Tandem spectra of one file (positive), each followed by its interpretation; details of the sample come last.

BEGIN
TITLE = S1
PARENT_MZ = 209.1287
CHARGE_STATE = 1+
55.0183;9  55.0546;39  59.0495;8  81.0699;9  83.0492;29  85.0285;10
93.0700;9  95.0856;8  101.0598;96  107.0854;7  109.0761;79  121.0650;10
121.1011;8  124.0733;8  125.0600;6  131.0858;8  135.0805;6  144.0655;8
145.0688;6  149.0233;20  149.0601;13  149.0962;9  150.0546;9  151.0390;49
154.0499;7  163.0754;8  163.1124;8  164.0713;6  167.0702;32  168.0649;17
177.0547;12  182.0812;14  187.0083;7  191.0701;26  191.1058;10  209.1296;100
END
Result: Ion formula probably C11H17N2O2+. Estimated probability 0.82. Observed at 0.4 min.
Fragment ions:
- 55.0183 C3H3O+
- 55.0546 C4H7+
- 59.0495 C3H7O+
- 81.0699 C6H9+
- 83.0492 C5H7O+
- 85.0285 C4H5O2+
- 93.0700 C7H9+
- 95.0856 C7H11+
- 101.0598 C5H9O2+
- 107.0854 C8H11+
- 109.0761 C6H9N2+
- 121.0650 C8H9O+ loss of C3H8N2O
- 125.0600 C7H9O2+ loss of C4H8N2
- 131.0858 C10H11+ loss of CH6N2O2
- 135.0805 C9H11O+ loss of C2H6N2O
- 149.0601 C9H9O2+ loss of C2H8N2
- 149.0962 C10H13O+ loss of CH4N2O
- 150.0546 C8H8NO2+ loss of C3H9N
- 163.0754 C10H11O2+ loss of CH6N2
- 164.0713 C9H10NO2+ loss of C2H7N
- 209.1296 precursor

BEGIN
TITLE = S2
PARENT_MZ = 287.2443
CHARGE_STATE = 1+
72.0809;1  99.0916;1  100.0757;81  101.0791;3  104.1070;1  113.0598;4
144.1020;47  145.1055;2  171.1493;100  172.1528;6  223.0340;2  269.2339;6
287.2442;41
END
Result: Likely N1,N12-Diacetylspermine, CC(=O)NCCCNCCCCNCCCNC(C)=O (C14H30N4O2, [M+H]+). Class: Carboximidic acids and derivatives. Estimated probability 0.71. Observed at 0.3 min.
Fragment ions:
- 100.0757 C5H10NO+
- 113.0598 C6H9O2+
- 144.1020 C7H14NO2+
- 171.1493 C9H19N2O+
- 269.2339 C14H29N4O+ loss of H2O
- 287.2442 precursor
Candidates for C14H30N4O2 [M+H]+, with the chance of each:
- N1,N12-Diacetylspermine, CC(=O)NCCCNCCCCNCCCNC(C)=O 0.71
- other 0.29

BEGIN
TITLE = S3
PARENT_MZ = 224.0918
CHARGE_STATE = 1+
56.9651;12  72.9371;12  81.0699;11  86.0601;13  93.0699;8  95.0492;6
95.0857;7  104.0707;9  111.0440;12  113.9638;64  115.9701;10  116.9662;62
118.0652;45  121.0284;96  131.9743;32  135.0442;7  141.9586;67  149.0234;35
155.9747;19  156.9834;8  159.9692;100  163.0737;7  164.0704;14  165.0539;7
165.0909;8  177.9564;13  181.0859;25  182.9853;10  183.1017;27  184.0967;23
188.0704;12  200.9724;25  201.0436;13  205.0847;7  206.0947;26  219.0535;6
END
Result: Neutral losses: 2 H2O to 188.0704, HNCO to 181.0859, C2H4O2 to 164.0704. Small ions: 118.0652 C8H8N+, 111.0440 C6H7O2+, 104.0707 C4H10NO2+, 95.0857 C7H11+, 95.0492 C6H7O+, 93.0699 C7H9+, 86.0601 C4H8NO+, 81.0699 C6H9+. Observed at 1.2 min.

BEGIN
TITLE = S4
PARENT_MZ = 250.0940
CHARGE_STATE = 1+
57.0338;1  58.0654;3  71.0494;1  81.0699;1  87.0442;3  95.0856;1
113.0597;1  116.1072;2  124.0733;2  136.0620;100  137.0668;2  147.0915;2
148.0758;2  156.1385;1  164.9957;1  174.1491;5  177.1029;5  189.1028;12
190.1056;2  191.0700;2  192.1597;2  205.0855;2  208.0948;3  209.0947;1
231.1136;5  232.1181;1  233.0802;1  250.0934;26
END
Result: Likely formula C10H11N5O3 ([M+H]+, ion C10H12N5O3+). Estimated probability 0.73. Observed at 0.5 min.
Fragment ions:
- 136.0620 C5H6N5+
- 250.0934 precursor

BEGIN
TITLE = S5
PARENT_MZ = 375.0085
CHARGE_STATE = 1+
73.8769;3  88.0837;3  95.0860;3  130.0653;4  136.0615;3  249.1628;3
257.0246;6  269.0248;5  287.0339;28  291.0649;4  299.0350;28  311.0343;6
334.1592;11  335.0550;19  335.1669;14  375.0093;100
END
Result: Small ions: 136.0615 C5H6N5+, 130.0653 C9H8N+, 95.0860 C7H11+. Often a marker: 130.0653 (indole methylene); isomers are possible. Observed at 1.7 min.

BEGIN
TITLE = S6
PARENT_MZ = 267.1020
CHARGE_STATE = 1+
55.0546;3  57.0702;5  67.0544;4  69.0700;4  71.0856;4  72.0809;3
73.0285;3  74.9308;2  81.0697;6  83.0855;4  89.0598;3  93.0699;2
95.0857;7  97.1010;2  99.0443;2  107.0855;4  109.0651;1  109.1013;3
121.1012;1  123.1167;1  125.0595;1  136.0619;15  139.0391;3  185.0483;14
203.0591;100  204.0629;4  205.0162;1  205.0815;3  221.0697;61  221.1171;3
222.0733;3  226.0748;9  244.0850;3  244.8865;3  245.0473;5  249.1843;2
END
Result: Ion formula probably C17H15O3+. This spectrum alone may not be enough to confirm it. Much of the strong signal is not assigned to this ion. Observed at 1.7 min.

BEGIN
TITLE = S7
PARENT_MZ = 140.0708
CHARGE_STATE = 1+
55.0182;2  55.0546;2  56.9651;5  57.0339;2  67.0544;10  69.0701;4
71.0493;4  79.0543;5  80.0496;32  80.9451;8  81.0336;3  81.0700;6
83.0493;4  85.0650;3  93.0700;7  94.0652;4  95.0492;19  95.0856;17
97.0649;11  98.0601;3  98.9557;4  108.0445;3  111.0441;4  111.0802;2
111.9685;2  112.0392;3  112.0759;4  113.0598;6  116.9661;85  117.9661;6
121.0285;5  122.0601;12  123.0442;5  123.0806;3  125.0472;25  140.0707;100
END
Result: Likely formula C7H9NO2 ([M+H]+, ion C7H10NO2+). Estimated probability 0.83. Observed at 1.6 min.
Fragment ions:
- 67.0544 C5H7+ loss of C2H3NO2
- 69.0701 C5H9+ loss of C2HNO2
- 71.0493 C4H7O+ loss of C3H3NO
- 79.0543 C6H7+ loss of CH3NO2
- 80.0496 C5H6N+ loss of C2H4O2
- 81.0700 C6H9+ loss of CHNO2
- 83.0493 C5H7O+ loss of C2H3NO
- 94.0652 C6H8N+ loss of CH2O2
- 95.0492 C6H7O+ loss of CH3NO
- 97.0649 C6H9O+ loss of HNCO
- 111.0441 C6H7O2+ loss of CH3N
- 112.0759 C6H10NO+ loss of CO
- 113.0598 C6H9O2+ loss of HCN
- 122.0601 C7H8NO+ loss of H2O
- 123.0442 C7H7O2+ loss of NH3
- 125.0472 C6H7NO2+•
- 140.0707 precursor

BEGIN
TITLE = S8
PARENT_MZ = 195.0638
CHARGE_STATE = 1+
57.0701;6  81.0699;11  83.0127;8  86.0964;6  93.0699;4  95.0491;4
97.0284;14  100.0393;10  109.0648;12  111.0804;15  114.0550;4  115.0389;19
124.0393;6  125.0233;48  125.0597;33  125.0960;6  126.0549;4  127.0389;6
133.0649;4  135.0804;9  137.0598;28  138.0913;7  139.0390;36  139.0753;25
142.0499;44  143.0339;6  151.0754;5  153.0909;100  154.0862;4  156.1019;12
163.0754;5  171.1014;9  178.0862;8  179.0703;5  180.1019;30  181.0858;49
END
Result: Small ions: 143.0339 C6H7O4+, 139.0390 C7H7O3+, 135.0804 C9H11O+, 127.0389 C6H7O3+, 125.0597 C7H9O2+, 125.0233 C6H5O3+, 124.0393 C6H6NO2+, 115.0389 C5H7O3+, 111.0804 C7H11O+, 109.0648 C7H9O+, 100.0393 C4H6NO2+, 97.0284 C5H5O2+, 83.0127 C4H3O2+, 81.0699 C6H9+, 57.0701 C4H9+. Observed at 1.3 min.

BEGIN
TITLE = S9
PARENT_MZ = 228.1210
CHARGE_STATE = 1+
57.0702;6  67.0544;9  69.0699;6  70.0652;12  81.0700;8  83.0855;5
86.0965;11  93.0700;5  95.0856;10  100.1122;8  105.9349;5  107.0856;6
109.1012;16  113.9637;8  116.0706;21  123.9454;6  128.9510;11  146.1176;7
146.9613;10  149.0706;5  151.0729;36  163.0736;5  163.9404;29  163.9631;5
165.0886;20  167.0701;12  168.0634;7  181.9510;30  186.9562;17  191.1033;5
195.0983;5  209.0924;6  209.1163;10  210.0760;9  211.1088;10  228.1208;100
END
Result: Small ions: 146.1176 C7H16NO2+, 116.0706 C5H10NO2+, 100.1122 C6H14N+, 86.0965 C5H12N+, 83.0855 C6H11+, 70.0652 C4H8N+, 69.0699 C5H9+, 57.0702 C4H9+. Often a marker: 86.0965 (leucine or isoleucine immonium), 70.0652 (proline immonium); isomers are possible. Observed at 0.6 min.

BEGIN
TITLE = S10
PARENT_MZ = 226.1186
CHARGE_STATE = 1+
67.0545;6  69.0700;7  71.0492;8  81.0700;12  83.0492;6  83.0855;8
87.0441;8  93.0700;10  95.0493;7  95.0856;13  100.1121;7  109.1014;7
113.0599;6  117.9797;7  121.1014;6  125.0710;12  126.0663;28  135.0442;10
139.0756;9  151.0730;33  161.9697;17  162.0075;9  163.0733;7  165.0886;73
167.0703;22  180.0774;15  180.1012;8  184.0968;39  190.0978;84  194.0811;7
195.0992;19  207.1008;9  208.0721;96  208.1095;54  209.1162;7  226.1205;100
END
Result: Neutral losses: 2 H2O to 190.0978, C2H6O to 180.0774. Small ions: 139.0756 C8H11O2+, 126.0663 C5H8N3O+, 125.0710 C6H9N2O+, 113.0599 C6H9O2+, 109.1014 C8H13+, 100.1121 C6H14N+, 95.0856 C7H11+, 95.0493 C6H7O+, 93.0700 C7H9+, 87.0441 C4H7O2+, 83.0855 C6H11+, 83.0492 C5H7O+, 81.0700 C6H9+, 71.0492 C4H7O+, 69.0700 C5H9+, 67.0545 C5H7+. Observed at 0.6 min.

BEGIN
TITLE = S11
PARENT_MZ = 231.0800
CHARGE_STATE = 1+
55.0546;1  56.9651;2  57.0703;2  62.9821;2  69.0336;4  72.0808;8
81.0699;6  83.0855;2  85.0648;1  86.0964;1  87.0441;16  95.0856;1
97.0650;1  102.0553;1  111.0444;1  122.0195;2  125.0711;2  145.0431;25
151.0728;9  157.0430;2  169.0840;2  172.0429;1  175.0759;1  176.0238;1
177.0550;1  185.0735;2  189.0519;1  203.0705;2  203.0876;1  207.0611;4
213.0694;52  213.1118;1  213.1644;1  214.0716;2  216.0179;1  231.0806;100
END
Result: Likely formula C9H14N2O3S ([M+H]+, ion C9H15N2O3S+). Estimated probability 0.79. Observed at 1.3 min.
Fragment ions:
- 57.0703 C4H9+
- 69.0336 C4H5O+
- 72.0808 C4H10N+
- 81.0699 C6H9+
- 83.0855 C6H11+
- 87.0441 C4H7O2+
- 145.0431 C5H9N2OS+ loss of C4H6O2
- 157.0430 C6H9N2OS+ loss of C3H6O2
- 213.0694 C9H13N2O2S+ loss of H2O
- 231.0806 precursor
Candidates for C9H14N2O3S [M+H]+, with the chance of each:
- Norbiotin, O=C(O)CCCC1SCC2NC(=O)NC21 0.38
- other 0.62

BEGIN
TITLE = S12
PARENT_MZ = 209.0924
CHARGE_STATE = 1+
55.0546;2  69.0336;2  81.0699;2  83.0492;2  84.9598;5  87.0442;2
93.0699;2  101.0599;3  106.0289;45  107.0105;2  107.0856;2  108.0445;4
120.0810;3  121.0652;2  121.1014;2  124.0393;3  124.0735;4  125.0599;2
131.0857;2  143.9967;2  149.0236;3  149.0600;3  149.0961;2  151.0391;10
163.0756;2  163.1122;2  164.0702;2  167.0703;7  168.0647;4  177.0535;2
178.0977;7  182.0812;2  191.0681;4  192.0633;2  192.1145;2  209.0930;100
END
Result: Likely formula C10H12N2O3 ([M+H]+, ion C10H13N2O3+). Estimated probability 0.83. Observed at 0.5 min.
Fragment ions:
- 81.0699 C6H9+
- 83.0492 C5H7O+
- 87.0442 C4H7O2+
- 93.0699 C7H9+
- 101.0599 C5H9O2+
- 106.0289 C6H4NO+
- 108.0445 C6H6NO+
- 120.0810 C8H10N+ loss of C2H3NO3
- 124.0393 C6H6NO2+ loss of C4H7NO
- 149.0236 C8H5O3+ loss of C2H8N2
- 149.0600 C9H9O2+ loss of CH4N2O
- 151.0391 C8H7O3+ loss of C2H6N2
- 164.0702 C9H10NO2+ loss of CH3NO
- 167.0703 C9H11O3+ loss of CH2N2
- 168.0647 C8H10NO3+ loss of C2H3N
- 182.0812 C9H12NO3+ loss of HCN
- 209.0930 precursor

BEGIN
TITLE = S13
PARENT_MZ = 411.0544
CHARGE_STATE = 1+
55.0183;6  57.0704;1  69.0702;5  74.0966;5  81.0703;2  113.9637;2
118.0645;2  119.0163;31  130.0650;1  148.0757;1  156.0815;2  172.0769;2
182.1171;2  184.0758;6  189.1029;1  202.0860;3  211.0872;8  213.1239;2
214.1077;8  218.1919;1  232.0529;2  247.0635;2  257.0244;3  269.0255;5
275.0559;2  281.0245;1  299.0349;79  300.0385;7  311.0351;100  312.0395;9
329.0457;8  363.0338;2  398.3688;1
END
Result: Small ions: 74.0966 C4H12N+, 69.0702 C5H9+, 55.0183 C3H3O+. Observed at 1.6 min.

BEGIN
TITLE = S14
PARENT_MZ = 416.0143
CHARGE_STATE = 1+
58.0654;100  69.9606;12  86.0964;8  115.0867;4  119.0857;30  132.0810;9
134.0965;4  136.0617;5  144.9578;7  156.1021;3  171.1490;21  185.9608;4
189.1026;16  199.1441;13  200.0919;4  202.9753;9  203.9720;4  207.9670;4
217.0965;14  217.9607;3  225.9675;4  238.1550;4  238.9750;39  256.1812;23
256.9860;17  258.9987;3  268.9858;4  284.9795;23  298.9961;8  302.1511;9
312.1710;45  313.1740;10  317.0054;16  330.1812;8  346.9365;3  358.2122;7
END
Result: Reads as inorganic or metal-containing ion. A better scan would help confirm this. Estimated probability 0.78. Observed at 0.4 min.

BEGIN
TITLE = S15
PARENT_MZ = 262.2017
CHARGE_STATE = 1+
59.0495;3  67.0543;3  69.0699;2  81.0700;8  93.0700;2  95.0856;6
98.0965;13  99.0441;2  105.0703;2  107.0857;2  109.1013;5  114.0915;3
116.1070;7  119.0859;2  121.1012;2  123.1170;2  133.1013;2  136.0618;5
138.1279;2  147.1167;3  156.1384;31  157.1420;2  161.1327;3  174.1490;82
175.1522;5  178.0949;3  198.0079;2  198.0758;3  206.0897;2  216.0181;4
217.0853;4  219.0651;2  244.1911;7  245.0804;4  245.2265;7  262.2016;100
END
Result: Likely formula C13H27NO4 ([M+H]+, ion C13H28NO4+). Estimated probability 0.71. Observed at 0.5 min.
Fragment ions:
- 81.0700 C6H9+
- 95.0856 C7H11+
- 98.0965 C6H12N+
- 109.1013 C8H13+
- 114.0915 C6H12NO+
- 116.1070 C6H14NO+
- 156.1384 C9H18NO+
- 161.1327 C12H17+
- 174.1490 C9H20NO2+ loss of C4H8O2
- 244.1911 C13H26NO3+ loss of H2O
- 262.2016 precursor

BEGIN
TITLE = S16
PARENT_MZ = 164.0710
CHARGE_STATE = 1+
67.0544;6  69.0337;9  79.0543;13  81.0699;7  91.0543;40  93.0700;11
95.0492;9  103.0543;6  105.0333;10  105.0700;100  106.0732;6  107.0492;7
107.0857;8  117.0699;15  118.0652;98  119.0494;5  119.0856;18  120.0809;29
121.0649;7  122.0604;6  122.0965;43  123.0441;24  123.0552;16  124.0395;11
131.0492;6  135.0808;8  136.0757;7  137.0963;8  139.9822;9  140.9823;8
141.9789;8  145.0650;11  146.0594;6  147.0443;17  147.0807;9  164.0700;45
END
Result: Ion formula probably C9H10NO2+. Estimated probability 0.78. Observed at 0.7 min.
Fragment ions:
- 67.0544 C5H7+ loss of C4H3NO2
- 69.0337 C4H5O+ loss of C5H5NO
- 79.0543 C6H7+ loss of C3H3NO2
- 81.0699 C6H9+ loss of C3HNO2
- 91.0543 C7H7+ loss of C2H3NO2
- 93.0700 C7H9+ loss of C2HNO2
- 95.0492 C6H7O+ loss of C3H3NO
- 103.0543 C8H7+ loss of CH3NO2
- 105.0333 C7H5O+ loss of C2H5NO
- 105.0700 C8H9+ loss of CHNO2
- 107.0492 C7H7O+ loss of C2H3NO
- 118.0652 C8H8N+ loss of CH2O2
- 119.0494 C8H7O+ loss of CH3NO
- 120.0809 C8H10N+ loss of CO2
- 121.0649 C8H9O+ loss of HNCO
- 122.0604 C7H8NO+ loss of C2H2O
- 123.0441 C7H7O2+ loss of C2H3N
- 124.0395 C6H6NO2+ loss of C3H4
- 136.0757 C8H10NO+ loss of CO
- 146.0594 C9H8NO+ loss of H2O
- 147.0443 C9H7O2+ loss of NH3
- 164.0700 precursor

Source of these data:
Sample origin: Alternaria
MS platform: Q Exactive
Method: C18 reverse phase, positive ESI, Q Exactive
Extract: ethyl acetate
Time: 3 weeks
Material: fungal culture extract
Study: Chemical and Genetic Fungal Diversity
Keywords: LCMS, ALTERNARIA
